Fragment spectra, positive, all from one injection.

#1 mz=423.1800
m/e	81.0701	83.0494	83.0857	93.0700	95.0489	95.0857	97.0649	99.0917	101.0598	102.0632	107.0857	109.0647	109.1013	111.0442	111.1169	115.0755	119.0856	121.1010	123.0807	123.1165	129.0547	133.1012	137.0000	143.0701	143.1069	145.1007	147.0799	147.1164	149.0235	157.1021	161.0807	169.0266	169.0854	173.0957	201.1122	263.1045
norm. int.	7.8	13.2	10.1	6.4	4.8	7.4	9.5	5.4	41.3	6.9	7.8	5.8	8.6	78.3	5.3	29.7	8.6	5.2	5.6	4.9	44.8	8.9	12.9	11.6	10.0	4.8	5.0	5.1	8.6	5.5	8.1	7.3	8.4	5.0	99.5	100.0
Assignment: C19H32ClO8+; most likely C19H31ClO8 as [M+H]+. No structure assigned. This ion alone may not settle the call. (p = 0.75). Elutes at 10.0 min.
Annotated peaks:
263.1045 C12H20ClO4+
201.1122 C10H17O4+
173.0957 C12H13O+
169.0854 C9H13O3+
169.0266 C5H10ClO4+
161.0807 C7H13O4+
157.1021 C12H13+
149.0235 C8H5O3+
147.1164 C11H15+
147.0799 C10H11O+
145.1007 C11H13+
143.1069 C8H15O2+
143.0701 C7H11O3+
137.0000 C4H6ClO3+
133.1012 C10H13+
129.0547 C6H9O3+
123.1165 C9H15+
123.0807 C8H11O+
121.1010 C9H13+
119.0856 C9H11+
115.0755 C6H11O2+
111.1169 C8H15+
111.0442 C6H7O2+
109.1013 C8H13+
109.0647 C7H9O+
107.0857 C8H11+
101.0598 C5H9O2+
97.0649 C6H9O+
95.0857 C7H11+
95.0489 C6H7O+
93.0700 C7H9+
83.0857 C6H11+
83.0494 C5H7O+
81.0701 C6H9+

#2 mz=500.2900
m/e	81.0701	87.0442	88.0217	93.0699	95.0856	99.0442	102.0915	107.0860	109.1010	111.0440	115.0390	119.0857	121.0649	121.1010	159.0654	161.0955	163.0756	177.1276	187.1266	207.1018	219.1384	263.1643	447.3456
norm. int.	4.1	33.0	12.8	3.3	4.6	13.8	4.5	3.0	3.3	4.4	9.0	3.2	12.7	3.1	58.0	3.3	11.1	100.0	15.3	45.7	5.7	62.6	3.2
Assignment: Low-mass fragments fit 159.0654 C7H11O4+, 121.0649 C8H9O+, 115.0390 C5H7O3+, 99.0442 C5H7O2+, 87.0442 C4H7O2+. Elutes at 9.9 min.

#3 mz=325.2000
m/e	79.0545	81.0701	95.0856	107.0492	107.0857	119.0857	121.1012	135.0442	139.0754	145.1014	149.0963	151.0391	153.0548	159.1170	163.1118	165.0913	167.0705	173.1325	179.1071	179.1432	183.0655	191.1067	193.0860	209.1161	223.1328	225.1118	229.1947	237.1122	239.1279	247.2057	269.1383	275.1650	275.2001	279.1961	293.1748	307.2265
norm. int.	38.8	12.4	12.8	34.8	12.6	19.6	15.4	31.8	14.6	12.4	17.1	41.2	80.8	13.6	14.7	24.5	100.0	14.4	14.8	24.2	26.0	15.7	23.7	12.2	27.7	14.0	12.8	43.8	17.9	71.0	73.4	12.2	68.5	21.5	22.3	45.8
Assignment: C18H29O5+; most likely C18H28O5 as [M+H]+. No structure assigned. (p = 0.85). Elutes at 9.9 min.
Annotated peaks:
293.1748 C17H25O4+ (loss of CH4O)
279.1961 C17H27O3+ (loss of CH2O2)
275.1650 C17H23O3+ (loss of CH6O2)
269.1383 C14H21O5+ (loss of C4H8)
247.2057 C17H27O+ (loss of CH2O4)
239.1279 C13H19O4+ (loss of C5H10O)
237.1122 C13H17O4+ (loss of C5H12O)
229.1947 C17H25+ (loss of CH4O5)
225.1118 C12H17O4+
223.1328 C13H19O3+
193.0860 C11H13O3+
191.1067 C12H15O2+
183.0655 C9H11O4+
179.1432 C12H19O+
179.1071 C11H15O2+
173.1325 C13H17+
167.0705 C9H11O3+
165.0913 C10H13O2+
163.1118 C11H15O+
159.1170 C12H15+
153.0548 C8H9O3+
151.0391 C8H7O3+
149.0963 C10H13O+
145.1014 C11H13+
139.0754 C8H11O2+
135.0442 C8H7O2+
121.1012 C9H13+
119.0857 C9H11+
107.0857 C8H11+
107.0492 C7H7O+
95.0856 C7H11+
81.0701 C6H9+
79.0545 C6H7+

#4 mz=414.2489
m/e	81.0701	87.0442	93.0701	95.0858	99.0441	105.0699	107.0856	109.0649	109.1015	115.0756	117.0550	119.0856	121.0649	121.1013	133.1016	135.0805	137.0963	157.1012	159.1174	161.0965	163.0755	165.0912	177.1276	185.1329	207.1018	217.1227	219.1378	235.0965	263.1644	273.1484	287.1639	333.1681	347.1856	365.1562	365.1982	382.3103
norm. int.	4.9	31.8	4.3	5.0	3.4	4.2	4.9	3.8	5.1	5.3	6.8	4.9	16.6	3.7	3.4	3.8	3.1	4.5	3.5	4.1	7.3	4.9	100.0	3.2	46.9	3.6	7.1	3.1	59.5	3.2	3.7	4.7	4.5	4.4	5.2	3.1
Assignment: C21H36NO7+; most likely C21H32O7 as [M+NH4]+. No structure assigned. Class: Benzene and substituted derivatives. (p = 0.85). Elutes at 9.8 min.
Annotated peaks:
347.1856 C20H27O5+ (loss of CH9NO2)
263.1644 C16H23O3+
219.1378 C14H19O2+
207.1018 C12H15O3+
177.1276 C12H17O+
165.0912 C10H13O2+
163.0755 C10H11O2+
161.0965 C11H13O+
157.1012 C12H13+
121.0649 C8H9O+
119.0856 C9H11+
117.0550 C5H9O3+
115.0756 C6H11O2+
109.1015 C8H13+
107.0856 C8H11+
105.0699 C8H9+
95.0858 C7H11+
93.0701 C7H9+
87.0442 C4H7O2+
81.0701 C6H9+

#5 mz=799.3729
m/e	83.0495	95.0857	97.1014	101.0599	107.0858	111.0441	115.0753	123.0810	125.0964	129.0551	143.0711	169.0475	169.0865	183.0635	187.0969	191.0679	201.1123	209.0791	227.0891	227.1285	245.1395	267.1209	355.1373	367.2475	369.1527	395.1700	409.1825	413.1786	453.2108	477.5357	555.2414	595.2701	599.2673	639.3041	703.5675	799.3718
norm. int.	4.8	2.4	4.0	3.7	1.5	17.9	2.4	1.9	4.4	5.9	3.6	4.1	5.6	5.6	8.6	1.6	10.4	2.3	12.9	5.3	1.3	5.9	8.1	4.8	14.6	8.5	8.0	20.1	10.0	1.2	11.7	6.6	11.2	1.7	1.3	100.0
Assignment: C37H60NaO17+; most likely C37H60O17 as [M+Na]+. No structure assigned. (p = 0.75). Elutes at 10.1 min.
Annotated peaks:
799.3718 precursor
599.2673 C27H44NaO13+
555.2414 C25H40NaO12+
453.2108 C21H34NaO9+
413.1786 C18H30NaO9+
409.1825 C19H30NaO8+
395.1700 C20H27O8+
369.1527 C16H26NaO8+
367.2475 C21H35O5+
355.1373 C15H24NaO8+
267.1209 C12H20NaO5+
245.1395 C12H21O5+
227.1285 C12H19O4+
227.0891 C9H16NaO5+
209.0791 C9H14NaO4+
201.1123 C10H17O4+
191.0679 C9H12NaO3+
187.0969 C9H15O4+
183.0635 C7H12NaO4+
169.0865 C9H13O3+
169.0475 C6H10NaO4+
143.0711 C7H11O3+
129.0551 C6H9O3+
125.0964 C8H13O+
123.0810 C8H11O+
115.0753 C6H11O2+
111.0441 C6H7O2+
107.0858 C8H11+
101.0599 C5H9O2+
97.1014 C7H13+
95.0857 C7H11+
83.0495 C5H7O+

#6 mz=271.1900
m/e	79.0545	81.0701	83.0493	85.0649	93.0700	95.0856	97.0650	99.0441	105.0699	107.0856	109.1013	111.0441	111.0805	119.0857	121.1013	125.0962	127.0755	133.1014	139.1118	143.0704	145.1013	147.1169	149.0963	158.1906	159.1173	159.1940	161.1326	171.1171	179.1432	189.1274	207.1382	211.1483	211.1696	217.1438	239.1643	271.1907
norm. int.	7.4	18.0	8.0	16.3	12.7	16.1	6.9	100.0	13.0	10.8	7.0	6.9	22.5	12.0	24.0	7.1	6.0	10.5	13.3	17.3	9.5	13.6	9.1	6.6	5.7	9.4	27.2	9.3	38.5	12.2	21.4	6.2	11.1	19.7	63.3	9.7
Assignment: C15H27O4+; most likely C15H26O4 as [M+H]+. No structure assigned. (p = 0.88). Elutes at 9.9 min.
Annotated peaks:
271.1907 precursor
239.1643 C14H23O3+ (loss of CH4O)
217.1438 C11H21O4+ (loss of C4H6)
211.1696 C13H23O2+ (loss of C2H4O2)
207.1382 C13H19O2+ (loss of C2H8O2)
189.1274 C13H17O+ (loss of C2H10O3)
179.1432 C12H19O+ (loss of C3H8O3)
171.1171 C13H15+
161.1326 C12H17+
159.1173 C12H15+
149.0963 C10H13O+
147.1169 C11H15+
145.1013 C11H13+
143.0704 C7H11O3+
139.1118 C9H15O+
133.1014 C10H13+
127.0755 C7H11O2+
125.0962 C8H13O+
121.1013 C9H13+
119.0857 C9H11+
111.0805 C7H11O+
111.0441 C6H7O2+
109.1013 C8H13+
107.0856 C8H11+
105.0699 C8H9+
99.0441 C5H7O2+
97.0650 C6H9O+
95.0856 C7H11+
93.0700 C7H9+
85.0649 C5H9O+
83.0493 C5H7O+
81.0701 C6H9+
79.0545 C6H7+

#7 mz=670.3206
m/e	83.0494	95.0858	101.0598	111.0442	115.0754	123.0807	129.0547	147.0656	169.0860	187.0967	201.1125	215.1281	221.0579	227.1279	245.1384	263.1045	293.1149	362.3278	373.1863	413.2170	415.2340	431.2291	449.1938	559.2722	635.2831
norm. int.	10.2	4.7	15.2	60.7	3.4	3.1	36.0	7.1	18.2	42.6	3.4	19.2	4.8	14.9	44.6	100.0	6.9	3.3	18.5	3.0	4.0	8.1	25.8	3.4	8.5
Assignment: Tentative formulas, best first: C29H53NO14P+ (score 0.50, explains 98%); C34H49NNaO11+ (score 0.12, explains 98%). Under C29H53NO14P+: fragments: 635.2831 C29H48O13P+, 449.1938 C20H34O9P+, 431.2291 C21H35O9+, 373.1863 C18H29O8+, 293.1149 C12H22O6P+, 263.1045 C11H20O5P+, 245.1384 C12H21O5+, 227.1279 C12H19O4+, 221.0579 C8H14O5P+, 215.1281 C11H19O4+, 187.0967 C9H15O4+, 169.0860 C9H13O3+, 147.0656 C6H11O4+, 129.0547 C6H9O3+, 111.0442 C6H7O2+, 101.0598 C5H9O2+, 95.0858 C7H11+, 83.0494 C5H7O+. Elutes at 10.1 min.

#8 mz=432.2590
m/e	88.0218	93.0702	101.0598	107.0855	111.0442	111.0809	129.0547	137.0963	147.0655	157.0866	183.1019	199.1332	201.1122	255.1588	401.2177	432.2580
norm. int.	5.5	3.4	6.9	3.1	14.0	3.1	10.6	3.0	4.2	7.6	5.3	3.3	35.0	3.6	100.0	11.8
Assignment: Tentative composition C21H38NO8+. (p = 0.69). Elutes at 9.7 min.
Annotated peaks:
432.2580 precursor
401.2177 C20H33O8+ (loss of CH5N)
201.1122 C10H17O4+
183.1019 C10H15O3+
157.0866 C8H13O3+
147.0655 C6H11O4+
129.0547 C6H9O3+
111.0442 C6H7O2+
101.0598 C5H9O2+

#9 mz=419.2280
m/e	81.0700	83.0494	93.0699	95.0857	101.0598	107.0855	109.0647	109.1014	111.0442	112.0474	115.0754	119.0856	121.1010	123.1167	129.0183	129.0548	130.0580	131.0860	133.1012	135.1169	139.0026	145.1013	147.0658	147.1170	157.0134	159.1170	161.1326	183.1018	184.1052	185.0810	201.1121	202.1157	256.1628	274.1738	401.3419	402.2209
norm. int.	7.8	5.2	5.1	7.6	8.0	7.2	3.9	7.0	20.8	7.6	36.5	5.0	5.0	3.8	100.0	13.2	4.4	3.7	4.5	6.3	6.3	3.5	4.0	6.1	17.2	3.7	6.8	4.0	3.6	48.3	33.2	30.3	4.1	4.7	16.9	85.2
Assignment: C20H35O9+; most likely C20H34O9 as [M+H]+. No structure assigned. Class: Carboxylic acids and derivatives. (p = 0.90). Elutes at 9.9 min.
Annotated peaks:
201.1121 C10H17O4+
185.0810 C9H13O4+
161.1326 C12H17+
157.0134 C6H5O5+
147.1170 C11H15+
147.0658 C6H11O4+
135.1169 C10H15+
133.1012 C10H13+
129.0548 C6H9O3+
129.0183 C5H5O4+
121.1010 C9H13+
119.0856 C9H11+
115.0754 C6H11O2+
111.0442 C6H7O2+
109.1014 C8H13+
107.0855 C8H11+
101.0598 C5H9O2+
95.0857 C7H11+
93.0699 C7H9+
83.0494 C5H7O+
81.0700 C6H9+
Ranked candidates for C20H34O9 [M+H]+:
CCCCOC(=O)COC(=O)CC(O)(CC(=O)OCCCC)C(=O)OCCCC: 9%
CCCCOC(=O)COC(=O)C(O)(CC(=O)OCCCC)CC(=O)OCCCC: 7%
none of these: 84%

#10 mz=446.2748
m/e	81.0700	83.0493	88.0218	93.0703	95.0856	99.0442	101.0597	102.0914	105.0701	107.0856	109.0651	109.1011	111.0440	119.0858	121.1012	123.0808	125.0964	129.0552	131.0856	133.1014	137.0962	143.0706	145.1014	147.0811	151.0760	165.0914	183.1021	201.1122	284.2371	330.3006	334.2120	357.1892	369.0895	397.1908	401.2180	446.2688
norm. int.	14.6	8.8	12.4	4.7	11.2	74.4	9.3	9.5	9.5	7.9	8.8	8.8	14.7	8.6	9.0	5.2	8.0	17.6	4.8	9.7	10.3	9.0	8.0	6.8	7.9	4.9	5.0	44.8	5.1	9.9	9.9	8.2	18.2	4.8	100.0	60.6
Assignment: Tentative formulas, best first: C22H40NO8+ (score 0.54, explains 87%). Under C22H40NO8+: main product ions: 401.2180 C20H33O8+, 330.3006 C19H40NO3+, 284.2371 C20H30N+, 201.1122 C10H17O4+, 183.1021 C10H15O3+, 165.0914 C10H13O2+, 151.0760 C9H11O2+, 147.0811 C10H11O+, 145.1014 C11H13+, 143.0706 C7H11O3+, 137.0962 C9H13O+, 133.1014 C10H13+, 131.0856 C10H11+, 129.0552 C6H9O3+, 125.0964 C8H13O+, 123.0808 C8H11O+, 121.1012 C9H13+, 119.0858 C9H11+, 111.0440 C6H7O2+, 109.1011 C8H13+, 109.0651 C7H9O+, 107.0856 C8H11+, 105.0701 C8H9+, 101.0597 C5H9O2+, 99.0442 C5H7O2+, 95.0856 C7H11+, 93.0703 C7H9+, 83.0493 C5H7O+, 81.0700 C6H9+. Losses from the precursor: C2H7N to 401.2180. Elutes at 9.7 min.

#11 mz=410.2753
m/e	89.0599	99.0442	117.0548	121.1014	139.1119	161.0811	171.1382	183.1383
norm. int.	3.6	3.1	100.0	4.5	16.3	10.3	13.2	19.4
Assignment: C19H40NO8+; most likely C19H36O8 as [M+NH4]+. No structure assigned. (p = 0.87). Elutes at 9.7 min.
Annotated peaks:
183.1383 C11H19O2+
171.1382 C10H19O2+
161.0811 C7H13O4+
139.1119 C9H15O+
121.1014 C9H13+
117.0548 C5H9O3+

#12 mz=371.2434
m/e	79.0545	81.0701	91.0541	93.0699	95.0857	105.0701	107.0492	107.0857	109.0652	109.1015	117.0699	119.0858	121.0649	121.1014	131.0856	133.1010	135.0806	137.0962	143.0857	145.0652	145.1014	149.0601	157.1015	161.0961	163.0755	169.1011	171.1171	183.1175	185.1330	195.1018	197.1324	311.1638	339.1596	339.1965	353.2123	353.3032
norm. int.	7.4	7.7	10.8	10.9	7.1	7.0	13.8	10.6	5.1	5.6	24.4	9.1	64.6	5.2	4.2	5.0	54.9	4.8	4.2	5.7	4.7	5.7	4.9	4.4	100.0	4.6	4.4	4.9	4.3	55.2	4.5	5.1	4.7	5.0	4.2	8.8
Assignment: C20H35O6+; most likely C20H34O6 as [M+H]+. No structure assigned. (p = 0.78). Elutes at 10.0 min.
Annotated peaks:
197.1324 C15H17+
195.1018 C11H15O3+
185.1330 C14H17+
183.1175 C14H15+
171.1171 C13H15+
169.1011 C13H13+
163.0755 C10H11O2+
161.0961 C11H13O+
157.1015 C12H13+
149.0601 C9H9O2+
145.1014 C11H13+
145.0652 C10H9O+
143.0857 C11H11+
137.0962 C9H13O+
135.0806 C9H11O+
133.1010 C10H13+
131.0856 C10H11+
121.1014 C9H13+
121.0649 C8H9O+
119.0858 C9H11+
117.0699 C9H9+
109.1015 C8H13+
109.0652 C7H9O+
107.0857 C8H11+
107.0492 C7H7O+
105.0701 C8H9+
95.0857 C7H11+
93.0699 C7H9+
91.0541 C7H7+
81.0701 C6H9+
79.0545 C6H7+

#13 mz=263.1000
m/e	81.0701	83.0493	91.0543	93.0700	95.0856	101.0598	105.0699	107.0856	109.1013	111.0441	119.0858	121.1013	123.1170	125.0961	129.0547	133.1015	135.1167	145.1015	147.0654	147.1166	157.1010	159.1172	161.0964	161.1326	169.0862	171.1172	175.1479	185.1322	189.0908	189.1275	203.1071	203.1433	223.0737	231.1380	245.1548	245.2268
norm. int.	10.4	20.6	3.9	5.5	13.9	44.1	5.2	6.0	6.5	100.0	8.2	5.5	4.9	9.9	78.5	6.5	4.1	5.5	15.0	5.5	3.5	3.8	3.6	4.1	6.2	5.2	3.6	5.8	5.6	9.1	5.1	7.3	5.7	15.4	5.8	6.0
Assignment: Low-mass fragments fit 169.0862 C9H13O3+, 147.0654 C6H11O4+, 129.0547 C6H9O3+, 125.0961 C8H13O+, 111.0441 C6H7O2+, 109.1013 C8H13+, 107.0856 C8H11+, 105.0699 C8H9+, 101.0598 C5H9O2+, 95.0856 C7H11+, 93.0700 C7H9+, 83.0493 C5H7O+, 81.0701 C6H9+. Elutes at 10.0 min.

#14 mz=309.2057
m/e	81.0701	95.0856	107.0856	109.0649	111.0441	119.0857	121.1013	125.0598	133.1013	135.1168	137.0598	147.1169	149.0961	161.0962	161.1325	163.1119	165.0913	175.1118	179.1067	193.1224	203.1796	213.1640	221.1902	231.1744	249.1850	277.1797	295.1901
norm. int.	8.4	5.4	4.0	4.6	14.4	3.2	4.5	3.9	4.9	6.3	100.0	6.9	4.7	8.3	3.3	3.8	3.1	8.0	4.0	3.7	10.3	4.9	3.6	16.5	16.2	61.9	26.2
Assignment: C18H29O4+; most likely C18H28O4 as [M+H]+. No structure assigned. (p = 0.80). Elutes at 10.0 min.
Annotated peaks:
295.1901 C17H27O4+ (loss of CH2)
277.1797 C17H25O3+ (loss of CH4O)
249.1850 C16H25O2+ (loss of C2H4O2)
231.1744 C16H23O+ (loss of C2H6O3)
213.1640 C16H21+ (loss of C2H8O4)
203.1796 C15H23+
175.1118 C12H15O+
161.0962 C11H13O+
149.0961 C10H13O+
147.1169 C11H15+
137.0598 C8H9O2+
135.1168 C10H15+
133.1013 C10H13+
121.1013 C9H13+
111.0441 C6H7O2+
109.0649 C7H9O+
107.0856 C8H11+
95.0856 C7H11+
81.0701 C6H9+

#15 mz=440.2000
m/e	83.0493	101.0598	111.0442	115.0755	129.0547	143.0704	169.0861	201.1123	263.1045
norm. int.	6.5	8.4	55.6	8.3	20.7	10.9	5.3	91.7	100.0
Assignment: Low-mass fragments fit 169.0861 C9H13O3+, 143.0704 C7H11O3+, 129.0547 C6H9O3+, 115.0755 C6H11O2+, 111.0442 C6H7O2+, 101.0598 C5H9O2+, 83.0493 C5H7O+. Elutes at 10.0 min.

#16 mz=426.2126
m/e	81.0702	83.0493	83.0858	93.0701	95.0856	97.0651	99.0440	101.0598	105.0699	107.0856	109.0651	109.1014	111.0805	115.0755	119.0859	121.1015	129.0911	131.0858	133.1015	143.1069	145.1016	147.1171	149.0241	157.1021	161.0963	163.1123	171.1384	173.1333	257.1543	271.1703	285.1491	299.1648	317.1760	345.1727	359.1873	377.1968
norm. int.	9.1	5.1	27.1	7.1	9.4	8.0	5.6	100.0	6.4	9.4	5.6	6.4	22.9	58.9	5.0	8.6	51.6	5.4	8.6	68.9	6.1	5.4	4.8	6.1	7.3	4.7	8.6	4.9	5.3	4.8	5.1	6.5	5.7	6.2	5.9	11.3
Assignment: Tentative formulas, best first: C21H32NO8+ (score 0.87, explains 97%). The first would be C21H28O8 as [M+NH4]+. Under C21H32NO8+: assigned ions: 317.1760 C19H25O4+, 299.1648 C19H23O3+, 285.1491 C18H21O3+, 271.1703 C18H23O2+, 257.1543 C17H21O2+, 173.1333 C13H17+, 171.1384 C10H19O2+, 163.1123 C11H15O+, 161.0963 C11H13O+, 157.1021 C12H13+, 149.0241 C8H5O3+, 147.1171 C11H15+, 145.1016 C11H13+, 143.1069 C8H15O2+, 133.1015 C10H13+, 131.0858 C10H11+, 129.0911 C7H13O2+, 121.1015 C9H13+, 119.0859 C9H11+, 115.0755 C6H11O2+, 111.0805 C7H11O+, 109.1014 C8H13+, 109.0651 C7H9O+, 107.0856 C8H11+, 105.0699 C8H9+, 101.0598 C5H9O2+, 99.0440 C5H7O2+, 97.0651 C6H9O+, 95.0856 C7H11+, 93.0701 C7H9+, 83.0858 C6H11+, 83.0493 C5H7O+, 81.0702 C6H9+. Elutes at 9.9 min.

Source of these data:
Source given for the study: environmental samples
MS platform: Q Exactive
Preparation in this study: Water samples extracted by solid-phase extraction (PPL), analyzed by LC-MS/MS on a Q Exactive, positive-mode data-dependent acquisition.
Setting: coral reef, Moorea
Extract: solid-phase extraction (PPL)
Material: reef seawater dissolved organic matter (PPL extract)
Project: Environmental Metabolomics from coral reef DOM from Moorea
